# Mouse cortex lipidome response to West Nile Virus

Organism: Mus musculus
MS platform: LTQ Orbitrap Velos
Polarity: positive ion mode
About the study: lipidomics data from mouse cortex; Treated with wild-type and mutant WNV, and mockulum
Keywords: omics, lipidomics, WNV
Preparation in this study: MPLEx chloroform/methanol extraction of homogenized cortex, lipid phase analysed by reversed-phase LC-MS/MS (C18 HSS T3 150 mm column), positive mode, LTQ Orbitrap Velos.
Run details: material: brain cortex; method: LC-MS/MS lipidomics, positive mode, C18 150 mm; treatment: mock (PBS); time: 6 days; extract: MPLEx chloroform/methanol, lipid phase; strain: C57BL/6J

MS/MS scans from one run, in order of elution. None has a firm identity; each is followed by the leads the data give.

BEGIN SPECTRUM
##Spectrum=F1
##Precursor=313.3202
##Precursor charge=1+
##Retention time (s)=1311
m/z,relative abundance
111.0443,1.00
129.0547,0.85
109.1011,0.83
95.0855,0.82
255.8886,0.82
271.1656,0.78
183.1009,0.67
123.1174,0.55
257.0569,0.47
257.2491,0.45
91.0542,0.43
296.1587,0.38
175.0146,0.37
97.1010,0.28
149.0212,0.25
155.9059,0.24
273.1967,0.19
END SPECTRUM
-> Fragments with one fitting formula: 111.0443 C6H7O2+, 109.1011 C8H13+, 97.1010 C7H13+, 95.0855 C7H11+, 91.0542 C7H7+. Often a marker: 91.0542 (benzyl or tropylium); isomers are possible.

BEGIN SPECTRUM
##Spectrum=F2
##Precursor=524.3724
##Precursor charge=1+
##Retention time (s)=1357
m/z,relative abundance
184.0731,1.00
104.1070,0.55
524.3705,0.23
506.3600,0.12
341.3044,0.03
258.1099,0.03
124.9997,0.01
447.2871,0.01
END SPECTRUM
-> Formula candidates: C33H50NO4+ (89% of fragment height). Under C33H50NO4+: assigned ions: 506.3600 C33H48NO3+, 104.1070 C5H14NO+.

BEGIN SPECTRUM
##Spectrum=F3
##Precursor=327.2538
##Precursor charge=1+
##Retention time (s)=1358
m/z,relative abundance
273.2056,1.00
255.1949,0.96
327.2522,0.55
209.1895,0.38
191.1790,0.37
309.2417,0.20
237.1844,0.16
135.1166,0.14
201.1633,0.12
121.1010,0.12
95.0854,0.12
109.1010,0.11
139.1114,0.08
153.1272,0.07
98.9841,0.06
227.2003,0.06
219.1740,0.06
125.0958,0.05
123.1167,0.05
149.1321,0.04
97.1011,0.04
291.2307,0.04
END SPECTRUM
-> Fragments with one fitting formula: 153.1272 C10H17O+, 139.1114 C9H15O+, 135.1166 C10H15+, 125.0958 C8H13O+, 121.1010 C9H13+, 109.1010 C8H13+, 95.0854 C7H11+.

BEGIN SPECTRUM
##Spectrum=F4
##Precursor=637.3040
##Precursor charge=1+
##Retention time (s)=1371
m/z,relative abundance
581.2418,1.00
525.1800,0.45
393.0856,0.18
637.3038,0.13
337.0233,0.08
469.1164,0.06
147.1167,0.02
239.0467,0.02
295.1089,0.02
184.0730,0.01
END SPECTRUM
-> Mass differences fit C4H8 to 581.2418. Formula candidates: C29H49O15+ (92% of fragment height). If right, neutral C29H48O15, [M+H]+. Under C29H49O15+: main product ions: 581.2418 C25H41O15+, 525.1800 C21H33O15+, 469.1164 C17H25O15+, 393.0856 C11H21O15+, 337.0233 C7H13O15+.

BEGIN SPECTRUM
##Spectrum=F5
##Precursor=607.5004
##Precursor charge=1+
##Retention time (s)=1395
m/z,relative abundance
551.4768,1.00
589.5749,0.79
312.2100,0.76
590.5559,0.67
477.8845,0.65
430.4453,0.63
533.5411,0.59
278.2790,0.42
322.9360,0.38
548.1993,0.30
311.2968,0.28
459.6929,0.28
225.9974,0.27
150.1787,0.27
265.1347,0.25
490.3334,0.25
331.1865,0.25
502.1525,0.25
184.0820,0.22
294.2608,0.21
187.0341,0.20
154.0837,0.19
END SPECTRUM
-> Tentative composition C36H67N2O5+. Another ion of the same compound would help confirm this.

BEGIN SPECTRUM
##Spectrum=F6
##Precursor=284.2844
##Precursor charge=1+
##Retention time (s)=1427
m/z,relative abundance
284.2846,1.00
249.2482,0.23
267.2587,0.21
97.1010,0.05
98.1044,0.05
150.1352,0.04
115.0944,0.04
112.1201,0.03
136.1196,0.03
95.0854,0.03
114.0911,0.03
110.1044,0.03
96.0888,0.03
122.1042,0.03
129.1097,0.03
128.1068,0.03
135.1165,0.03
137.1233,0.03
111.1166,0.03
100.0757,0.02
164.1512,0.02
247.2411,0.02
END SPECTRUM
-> Mass differences fit NH3 to 267.2587, H2O + NH3 to 249.2482.

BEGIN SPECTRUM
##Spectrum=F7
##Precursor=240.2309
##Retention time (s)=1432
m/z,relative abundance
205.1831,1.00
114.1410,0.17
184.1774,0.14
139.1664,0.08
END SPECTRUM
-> Tentative composition C15H30NO+.

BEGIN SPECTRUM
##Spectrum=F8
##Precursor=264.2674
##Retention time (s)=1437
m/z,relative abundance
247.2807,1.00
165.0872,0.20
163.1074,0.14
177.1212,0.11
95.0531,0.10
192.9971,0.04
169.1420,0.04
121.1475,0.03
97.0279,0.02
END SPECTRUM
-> Tentative composition C18H34N+. Another ion of the same compound would help confirm this. Some main peaks are unassigned, so the spectrum may be mixed.

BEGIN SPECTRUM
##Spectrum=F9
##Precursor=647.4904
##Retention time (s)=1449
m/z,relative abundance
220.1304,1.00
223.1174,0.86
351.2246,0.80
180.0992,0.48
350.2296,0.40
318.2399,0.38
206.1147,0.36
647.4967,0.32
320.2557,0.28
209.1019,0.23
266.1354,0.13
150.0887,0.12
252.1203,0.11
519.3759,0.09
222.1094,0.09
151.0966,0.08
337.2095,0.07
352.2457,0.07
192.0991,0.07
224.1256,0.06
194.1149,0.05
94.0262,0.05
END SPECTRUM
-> Tentative composition C36H68N2NaO6+. Estimated probability 0.50.
Peaks:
94.0262 = C3H5NNaO+
150.0887 = C7H13NNaO+
151.0966 = C6H15O4+
180.0992 = C8H15NNaO2+
192.0991 = C9H15NNaO2+
194.1149 = C9H17NNaO2+
206.1147 = C10H17NNaO2+
209.1019 = C8H17O6+
220.1304 = C11H19NNaO2+
222.1094 = C10H17NNaO3+
223.1174 = C9H19O6+
224.1256 = C10H19NNaO3+
252.1203 = C11H19NNaO4+
266.1354 = C12H21NNaO4+
318.2399 = C18H33NNaO2+
320.2557 = C18H35NNaO2+
337.2095 = C16H30N2NaO4+
350.2296 = C18H33NNaO4+
351.2246 = C17H32N2NaO4+
352.2457 = C18H35NNaO4+
519.3759 = C28H52N2NaO5+
647.4967 = C36H68N2NaO6+ precursor

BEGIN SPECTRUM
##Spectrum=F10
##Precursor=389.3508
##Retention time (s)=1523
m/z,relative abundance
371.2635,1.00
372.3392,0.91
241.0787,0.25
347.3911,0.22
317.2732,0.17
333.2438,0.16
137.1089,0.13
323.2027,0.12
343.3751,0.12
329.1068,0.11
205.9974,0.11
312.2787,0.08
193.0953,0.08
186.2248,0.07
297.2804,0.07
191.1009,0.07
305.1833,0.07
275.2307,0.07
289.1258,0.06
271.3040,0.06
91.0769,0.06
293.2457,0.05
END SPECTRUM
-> Tentative composition C25H45N2O+.

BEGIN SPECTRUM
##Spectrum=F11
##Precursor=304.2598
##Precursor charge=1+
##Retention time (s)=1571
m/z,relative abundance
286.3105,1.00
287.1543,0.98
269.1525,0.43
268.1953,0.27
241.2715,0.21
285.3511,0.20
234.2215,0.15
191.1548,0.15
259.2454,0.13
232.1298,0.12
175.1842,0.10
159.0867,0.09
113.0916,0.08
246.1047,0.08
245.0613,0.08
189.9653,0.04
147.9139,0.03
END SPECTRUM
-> Ion formula C18H35NNaO+; adduct and structure open. Another ion of the same compound would help confirm this.

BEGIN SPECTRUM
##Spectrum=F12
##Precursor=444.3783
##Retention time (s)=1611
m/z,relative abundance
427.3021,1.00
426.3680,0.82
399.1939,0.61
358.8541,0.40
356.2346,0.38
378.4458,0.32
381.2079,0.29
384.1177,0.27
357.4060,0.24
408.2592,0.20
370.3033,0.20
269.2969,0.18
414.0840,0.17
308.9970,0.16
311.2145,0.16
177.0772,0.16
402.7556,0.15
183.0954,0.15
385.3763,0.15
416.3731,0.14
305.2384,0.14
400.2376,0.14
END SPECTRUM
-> Mass differences fit H2O to 426.3680.

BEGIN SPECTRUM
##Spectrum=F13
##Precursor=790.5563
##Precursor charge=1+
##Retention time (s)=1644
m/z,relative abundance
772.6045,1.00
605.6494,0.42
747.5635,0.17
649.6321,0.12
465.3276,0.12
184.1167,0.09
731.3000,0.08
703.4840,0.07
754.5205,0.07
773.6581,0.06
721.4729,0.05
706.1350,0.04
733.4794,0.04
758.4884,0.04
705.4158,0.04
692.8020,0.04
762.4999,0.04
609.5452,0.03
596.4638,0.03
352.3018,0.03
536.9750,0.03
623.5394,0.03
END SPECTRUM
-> Tentative composition C42H81NO10P+. Some main peaks are unassigned, so the spectrum may be mixed.

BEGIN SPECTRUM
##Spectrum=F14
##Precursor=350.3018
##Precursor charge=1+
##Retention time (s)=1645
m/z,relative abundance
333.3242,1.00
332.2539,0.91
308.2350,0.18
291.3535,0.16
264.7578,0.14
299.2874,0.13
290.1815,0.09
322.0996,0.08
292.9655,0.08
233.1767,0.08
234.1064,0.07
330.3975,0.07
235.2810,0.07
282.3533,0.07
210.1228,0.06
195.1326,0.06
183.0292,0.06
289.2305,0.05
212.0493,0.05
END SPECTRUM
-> Ion formula C20H41NNaO2+; adduct and structure open. Another ion of the same compound would help confirm this.

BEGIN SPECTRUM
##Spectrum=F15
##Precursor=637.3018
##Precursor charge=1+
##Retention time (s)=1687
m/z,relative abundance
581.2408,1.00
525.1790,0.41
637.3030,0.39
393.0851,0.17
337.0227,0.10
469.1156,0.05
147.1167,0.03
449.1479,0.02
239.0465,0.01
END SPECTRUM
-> Mass differences fit C4H8 to 581.2408. Formula candidates: C33H49O10S+ (96% of fragment height).
